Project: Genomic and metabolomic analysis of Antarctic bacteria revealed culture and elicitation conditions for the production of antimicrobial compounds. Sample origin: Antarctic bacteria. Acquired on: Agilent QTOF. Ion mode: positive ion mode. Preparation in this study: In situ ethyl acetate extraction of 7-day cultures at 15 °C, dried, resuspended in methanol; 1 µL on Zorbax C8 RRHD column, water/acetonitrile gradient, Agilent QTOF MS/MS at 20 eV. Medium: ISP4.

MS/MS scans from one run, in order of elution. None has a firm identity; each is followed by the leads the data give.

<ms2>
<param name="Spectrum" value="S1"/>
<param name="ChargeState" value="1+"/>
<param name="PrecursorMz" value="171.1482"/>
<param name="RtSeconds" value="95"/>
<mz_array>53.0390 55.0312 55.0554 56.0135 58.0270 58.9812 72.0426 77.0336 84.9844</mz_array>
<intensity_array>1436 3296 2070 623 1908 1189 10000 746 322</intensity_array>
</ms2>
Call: Fragment formulas: 72.0426 C3H6NO+, 55.0554 C4H7+. C9H19N2O+; most likely C9H18N2O as [M+H]+. No structure assigned. (p = 0.74).
Structure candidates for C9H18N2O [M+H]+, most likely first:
- 3-Cyclohexyl-1,1-dimethylurea, CN(C)C(=O)NC1CCCCC1 (0.14)
- none of these (0.86)

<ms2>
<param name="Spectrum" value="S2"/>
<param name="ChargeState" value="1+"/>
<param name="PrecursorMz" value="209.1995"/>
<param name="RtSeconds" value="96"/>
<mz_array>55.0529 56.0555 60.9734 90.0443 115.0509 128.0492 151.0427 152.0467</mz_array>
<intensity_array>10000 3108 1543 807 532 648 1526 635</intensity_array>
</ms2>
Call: C13H25N2+; most likely C13H24N2 as [M+H]+. No structure assigned. This scan alone may not settle the call. (p = 0.74)

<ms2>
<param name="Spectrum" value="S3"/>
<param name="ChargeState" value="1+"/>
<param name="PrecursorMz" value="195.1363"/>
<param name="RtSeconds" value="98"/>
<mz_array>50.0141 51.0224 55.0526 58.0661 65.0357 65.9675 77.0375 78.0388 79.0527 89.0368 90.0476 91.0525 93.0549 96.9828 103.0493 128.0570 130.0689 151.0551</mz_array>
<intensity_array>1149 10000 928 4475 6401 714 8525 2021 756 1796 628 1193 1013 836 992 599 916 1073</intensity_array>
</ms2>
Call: C12H19O2+; most likely C12H18O2 as [M+H]+. No structure assigned. (p = 0.85)

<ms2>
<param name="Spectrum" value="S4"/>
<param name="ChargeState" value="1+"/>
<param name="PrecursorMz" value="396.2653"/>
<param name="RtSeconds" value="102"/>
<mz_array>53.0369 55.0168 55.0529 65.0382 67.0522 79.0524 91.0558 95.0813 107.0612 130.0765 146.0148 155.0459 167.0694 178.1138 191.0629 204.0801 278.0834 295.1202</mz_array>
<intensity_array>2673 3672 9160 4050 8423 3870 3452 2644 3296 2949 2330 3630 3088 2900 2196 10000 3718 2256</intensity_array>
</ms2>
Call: Peaks explained: 107.0612 C5H12Cl+, 79.0524 C6H7+, 65.0382 C5H5+, 55.0529 C4H7+, 55.0168 C3H3O+, 53.0369 C4H5+. Best ion formula, uncertain: C23H39ClNO2+.

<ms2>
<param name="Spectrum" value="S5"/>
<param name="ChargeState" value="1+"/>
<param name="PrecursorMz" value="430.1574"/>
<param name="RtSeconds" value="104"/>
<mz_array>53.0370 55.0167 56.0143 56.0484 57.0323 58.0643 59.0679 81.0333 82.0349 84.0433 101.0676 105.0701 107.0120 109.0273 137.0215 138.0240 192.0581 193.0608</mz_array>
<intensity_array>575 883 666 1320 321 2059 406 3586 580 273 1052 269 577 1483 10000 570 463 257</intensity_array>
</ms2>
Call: Low-mass fragments fit 58.0643 C3H8N+, 56.0484 C3H6N+, 56.0143 C2H2NO+, 55.0167 C3H3O+. No formula scored well. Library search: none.

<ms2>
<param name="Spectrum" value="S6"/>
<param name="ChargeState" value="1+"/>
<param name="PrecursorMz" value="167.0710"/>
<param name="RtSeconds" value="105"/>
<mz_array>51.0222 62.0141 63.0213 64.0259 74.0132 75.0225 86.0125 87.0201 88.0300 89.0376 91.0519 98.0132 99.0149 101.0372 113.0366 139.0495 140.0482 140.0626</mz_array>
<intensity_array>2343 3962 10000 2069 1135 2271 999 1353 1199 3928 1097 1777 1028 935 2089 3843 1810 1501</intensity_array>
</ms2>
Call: Ranked ion formulas (unconfirmed): C9H11O3+ (60% of fragment height). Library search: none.

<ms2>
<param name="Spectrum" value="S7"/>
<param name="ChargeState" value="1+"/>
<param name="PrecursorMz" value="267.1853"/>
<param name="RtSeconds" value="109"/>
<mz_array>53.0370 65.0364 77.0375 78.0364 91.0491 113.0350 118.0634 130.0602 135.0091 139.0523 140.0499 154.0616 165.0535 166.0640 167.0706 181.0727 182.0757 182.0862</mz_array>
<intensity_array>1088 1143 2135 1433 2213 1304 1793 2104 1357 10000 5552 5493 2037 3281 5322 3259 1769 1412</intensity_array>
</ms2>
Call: Probably not a sample metabolite as such: calcium adduct ion, CaC14H29NO+. (p = 0.55)

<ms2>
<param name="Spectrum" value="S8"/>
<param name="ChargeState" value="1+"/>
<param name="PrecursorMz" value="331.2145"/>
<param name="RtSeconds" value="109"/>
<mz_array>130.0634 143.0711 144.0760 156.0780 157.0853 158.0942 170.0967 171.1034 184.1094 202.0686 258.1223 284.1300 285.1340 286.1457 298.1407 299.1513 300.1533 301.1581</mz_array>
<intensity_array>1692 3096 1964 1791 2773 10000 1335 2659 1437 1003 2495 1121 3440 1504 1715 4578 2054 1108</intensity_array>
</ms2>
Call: Best ion formula, uncertain: C23H27N2+. This scan alone may not settle the call. Much of the strong signal is not assigned to this ion.

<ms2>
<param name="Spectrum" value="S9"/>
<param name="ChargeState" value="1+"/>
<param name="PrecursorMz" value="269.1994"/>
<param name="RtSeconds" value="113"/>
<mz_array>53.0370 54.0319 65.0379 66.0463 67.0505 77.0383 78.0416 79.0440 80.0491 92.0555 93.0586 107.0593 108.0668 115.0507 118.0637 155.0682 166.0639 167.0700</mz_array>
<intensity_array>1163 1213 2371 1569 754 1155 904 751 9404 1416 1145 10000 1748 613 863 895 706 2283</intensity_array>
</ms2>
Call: Likely 6PPD, CC(C)CC(C)Nc1ccc(Nc2ccccc2)cc1 (C18H24N2, [M+H]+). Likely class: Organonitrogen compounds. (p = 0.86).
Structure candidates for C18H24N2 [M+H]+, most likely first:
- 6PPD, CC(C)CC(C)Nc1ccc(Nc2ccccc2)cc1 (0.86)
- 4-N-hexan-2-yl-1-N-phenylbenzene-1,4-diamine, CCCCC(C)Nc1ccc(Nc2ccccc2)cc1 (0.04)
- none of these (0.10)

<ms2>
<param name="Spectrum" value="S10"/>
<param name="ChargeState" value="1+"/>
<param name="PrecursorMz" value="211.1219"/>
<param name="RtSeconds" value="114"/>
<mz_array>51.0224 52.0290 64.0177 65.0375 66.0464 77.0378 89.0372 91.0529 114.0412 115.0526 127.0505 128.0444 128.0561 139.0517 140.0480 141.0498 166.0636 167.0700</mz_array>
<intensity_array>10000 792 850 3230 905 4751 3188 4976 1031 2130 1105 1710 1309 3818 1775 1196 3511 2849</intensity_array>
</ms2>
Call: Neutral losses: C2H7N to 166.0636. C14H15N2+; most likely C14H14N2 as [M+H]+. No structure assigned. (p = 0.88).
Structure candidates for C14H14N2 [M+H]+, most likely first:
- N,N-diphenylaziridin-1-amine, c1ccc(N(c2ccccc2)N2CC2)cc1 (0.07)
- 2-ethenyl-1,1-diphenylhydrazine, C=CNN(c1ccccc1)c1ccccc1 (0.05)
- none of these (0.88)

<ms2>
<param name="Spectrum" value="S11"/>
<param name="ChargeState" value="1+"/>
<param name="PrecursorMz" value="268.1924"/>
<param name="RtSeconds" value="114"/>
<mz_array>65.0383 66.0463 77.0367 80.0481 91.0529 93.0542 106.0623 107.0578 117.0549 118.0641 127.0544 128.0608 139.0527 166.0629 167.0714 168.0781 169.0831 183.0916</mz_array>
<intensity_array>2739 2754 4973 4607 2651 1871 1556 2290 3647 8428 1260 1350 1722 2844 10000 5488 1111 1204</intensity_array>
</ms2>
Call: Low-mass fragments fit 93.0542 C3H9O3+. Ranked ion formulas (unconfirmed): C15H26NO3+ (90% of fragment height). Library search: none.

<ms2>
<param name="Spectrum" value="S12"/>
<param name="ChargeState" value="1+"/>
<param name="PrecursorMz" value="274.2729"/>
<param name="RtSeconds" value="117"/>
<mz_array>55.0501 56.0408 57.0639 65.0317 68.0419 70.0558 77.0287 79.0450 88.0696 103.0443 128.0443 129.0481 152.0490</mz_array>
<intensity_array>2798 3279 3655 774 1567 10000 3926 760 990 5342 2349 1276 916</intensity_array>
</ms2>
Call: The ion is C16H36NO2+. This scan alone may not settle the call. Much of the strong signal is not assigned to this ion.

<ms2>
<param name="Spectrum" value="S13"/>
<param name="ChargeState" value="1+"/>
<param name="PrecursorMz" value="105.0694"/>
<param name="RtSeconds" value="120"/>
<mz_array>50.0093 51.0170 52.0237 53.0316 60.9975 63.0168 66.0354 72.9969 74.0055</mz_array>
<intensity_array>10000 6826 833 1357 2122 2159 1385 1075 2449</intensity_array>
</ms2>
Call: The ion is C8H9+. Much of the strong signal is not assigned to this ion.

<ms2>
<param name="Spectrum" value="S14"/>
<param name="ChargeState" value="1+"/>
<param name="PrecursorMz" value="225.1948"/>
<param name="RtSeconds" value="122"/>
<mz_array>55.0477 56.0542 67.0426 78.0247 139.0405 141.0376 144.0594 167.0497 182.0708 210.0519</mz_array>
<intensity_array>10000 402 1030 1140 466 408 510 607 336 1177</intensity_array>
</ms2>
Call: The ion is C13H25N2O+. This scan alone may not settle the call. Much of the strong signal is not assigned to this ion.

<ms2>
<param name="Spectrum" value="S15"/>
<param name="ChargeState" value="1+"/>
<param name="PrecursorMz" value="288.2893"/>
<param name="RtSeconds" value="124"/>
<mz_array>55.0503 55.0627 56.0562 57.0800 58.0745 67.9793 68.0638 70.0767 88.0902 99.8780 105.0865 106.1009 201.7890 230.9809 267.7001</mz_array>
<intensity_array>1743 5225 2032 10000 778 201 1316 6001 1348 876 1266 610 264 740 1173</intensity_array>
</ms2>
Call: Best ion formula, uncertain: C17H38NO2+. This scan alone may not settle the call. Much of the strong signal is not assigned to this ion.

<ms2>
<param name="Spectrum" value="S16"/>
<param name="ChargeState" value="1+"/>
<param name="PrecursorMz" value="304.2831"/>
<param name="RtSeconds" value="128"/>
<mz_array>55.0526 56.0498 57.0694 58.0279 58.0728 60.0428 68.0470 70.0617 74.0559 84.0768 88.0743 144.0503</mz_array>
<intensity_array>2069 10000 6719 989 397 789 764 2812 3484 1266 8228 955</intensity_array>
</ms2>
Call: C17H38NO3+; most likely C17H37NO3 as [M+H]+. No structure assigned. (p = 0.75).
Structure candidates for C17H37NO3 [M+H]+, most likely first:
- N,N-bis(2-hydroxyethyl)tridecan-1-amine oxide, CCCCCCCCCCCCC[N+]([O-])(CCO)CCO (0.12)
- CCCCCCCCCCCC[N+]([O-])(CCO)CCCO (in silico) (0.03)
- none of these (0.85)

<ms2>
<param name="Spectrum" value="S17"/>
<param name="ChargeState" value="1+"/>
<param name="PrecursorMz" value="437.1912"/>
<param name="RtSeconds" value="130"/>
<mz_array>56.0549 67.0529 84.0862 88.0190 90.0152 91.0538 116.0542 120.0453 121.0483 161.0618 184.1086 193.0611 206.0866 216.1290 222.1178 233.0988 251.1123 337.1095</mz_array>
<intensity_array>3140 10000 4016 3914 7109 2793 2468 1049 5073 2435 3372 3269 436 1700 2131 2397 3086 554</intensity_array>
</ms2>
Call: Best ion formula, uncertain: C24H30NaO6+. This scan alone may not settle the call. Much of the strong signal is not assigned to this ion.

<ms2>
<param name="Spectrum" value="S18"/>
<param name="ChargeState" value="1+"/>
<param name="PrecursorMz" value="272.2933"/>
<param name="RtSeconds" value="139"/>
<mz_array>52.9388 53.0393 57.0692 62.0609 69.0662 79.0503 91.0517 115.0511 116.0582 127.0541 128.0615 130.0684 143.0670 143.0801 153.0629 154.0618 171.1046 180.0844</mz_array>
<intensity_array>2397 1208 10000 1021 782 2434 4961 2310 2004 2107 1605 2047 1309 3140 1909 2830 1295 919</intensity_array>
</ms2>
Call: Best ion formula, uncertain: C17H38NO+. This scan alone may not settle the call. Much of the strong signal is not assigned to this ion.

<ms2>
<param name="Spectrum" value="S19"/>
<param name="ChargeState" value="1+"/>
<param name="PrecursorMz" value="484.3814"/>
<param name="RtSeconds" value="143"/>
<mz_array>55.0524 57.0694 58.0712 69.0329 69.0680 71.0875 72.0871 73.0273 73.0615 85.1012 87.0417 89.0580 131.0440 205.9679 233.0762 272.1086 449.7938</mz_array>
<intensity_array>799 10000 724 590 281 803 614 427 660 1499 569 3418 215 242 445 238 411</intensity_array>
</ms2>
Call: C24H54NO8+; most likely C24H50O8 as [M+NH4]+. No structure assigned. This scan alone may not settle the call. (p = 0.89).
Structure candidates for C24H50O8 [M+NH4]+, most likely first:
- CCCCCCCCCCOCCOCCOCCOCCOCCOCCOCCO (0.39)
- none of these (0.61)

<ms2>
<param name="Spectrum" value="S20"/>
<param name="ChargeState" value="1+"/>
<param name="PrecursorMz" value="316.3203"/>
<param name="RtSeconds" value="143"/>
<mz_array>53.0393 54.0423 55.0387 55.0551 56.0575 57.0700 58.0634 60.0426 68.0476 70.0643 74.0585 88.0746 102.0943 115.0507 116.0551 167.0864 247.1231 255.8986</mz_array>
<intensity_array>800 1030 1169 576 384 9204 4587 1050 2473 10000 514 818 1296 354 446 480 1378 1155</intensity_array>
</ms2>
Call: C19H42NO2+; most likely C19H41NO2 as [M+H]+. No structure assigned. (p = 0.73)

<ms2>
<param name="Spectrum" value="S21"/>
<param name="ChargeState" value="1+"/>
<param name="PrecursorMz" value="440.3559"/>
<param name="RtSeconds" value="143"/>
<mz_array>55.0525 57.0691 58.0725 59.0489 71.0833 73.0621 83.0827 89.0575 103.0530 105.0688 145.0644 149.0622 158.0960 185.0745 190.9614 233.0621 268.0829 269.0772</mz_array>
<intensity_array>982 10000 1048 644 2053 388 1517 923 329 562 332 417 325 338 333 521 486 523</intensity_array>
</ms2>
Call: [M+NH4]+ of C22H46O7; a weak lead is CCCCCCCCCCOCCOCCOCCOCCOCCOCCO or something close to it. This scan alone may not settle the call. (p = 0.64).
Structure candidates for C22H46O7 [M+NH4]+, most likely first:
- CCCCCCCCCCOCCOCCOCCOCCOCCOCCO (0.64)
- none of these (0.36)

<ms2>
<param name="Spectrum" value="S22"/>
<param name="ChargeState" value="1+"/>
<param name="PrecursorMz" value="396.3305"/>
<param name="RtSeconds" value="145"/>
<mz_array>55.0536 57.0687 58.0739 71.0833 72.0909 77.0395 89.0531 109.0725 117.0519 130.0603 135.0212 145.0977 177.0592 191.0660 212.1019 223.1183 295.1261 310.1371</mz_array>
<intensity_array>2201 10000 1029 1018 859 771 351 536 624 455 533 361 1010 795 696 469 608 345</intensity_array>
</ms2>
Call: C20H46NO6+; most likely C20H42O6 as [M+NH4]+. No structure assigned. Likely class: Organooxygen compounds. This scan alone may not settle the call. (p = 0.71)

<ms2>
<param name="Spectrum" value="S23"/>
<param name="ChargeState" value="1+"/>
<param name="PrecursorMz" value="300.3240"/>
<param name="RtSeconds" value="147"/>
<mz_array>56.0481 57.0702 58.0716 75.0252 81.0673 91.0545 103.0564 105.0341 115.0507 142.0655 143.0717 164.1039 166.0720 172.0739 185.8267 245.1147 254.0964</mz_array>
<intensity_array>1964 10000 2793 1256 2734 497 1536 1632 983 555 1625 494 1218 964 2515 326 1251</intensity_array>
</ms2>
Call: Best ion formula, uncertain: C19H42NO+. This scan alone may not settle the call.

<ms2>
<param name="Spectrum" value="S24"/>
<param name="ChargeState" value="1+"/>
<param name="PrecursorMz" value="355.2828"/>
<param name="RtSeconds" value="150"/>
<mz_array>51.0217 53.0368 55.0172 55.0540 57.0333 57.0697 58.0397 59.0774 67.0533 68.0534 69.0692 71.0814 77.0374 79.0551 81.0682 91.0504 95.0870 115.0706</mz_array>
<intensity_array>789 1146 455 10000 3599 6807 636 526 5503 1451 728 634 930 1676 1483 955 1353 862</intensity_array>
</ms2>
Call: C21H39O4+; most likely C21H38O4 as [M+H]+. No structure assigned. (p = 0.70)

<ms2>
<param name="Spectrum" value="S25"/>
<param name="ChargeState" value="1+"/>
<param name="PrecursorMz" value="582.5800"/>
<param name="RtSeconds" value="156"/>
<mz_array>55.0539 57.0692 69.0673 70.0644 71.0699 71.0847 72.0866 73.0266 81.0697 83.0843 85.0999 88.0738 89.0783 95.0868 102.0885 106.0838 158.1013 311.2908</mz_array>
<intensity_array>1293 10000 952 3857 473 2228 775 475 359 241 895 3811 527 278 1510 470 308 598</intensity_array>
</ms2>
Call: Low-mass fragments fit 88.0738 C4H10NO+, 71.0847 C5H11+, 70.0644 C4H8N+, 57.0692 C4H9+, 55.0539 C4H7+. Possible markers: 70.0644 (proline immonium). Ranked ion formulas (unconfirmed): C37H76NO3+ (67% of fragment height). The first would be C37H75NO3 as [M+H]+. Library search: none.
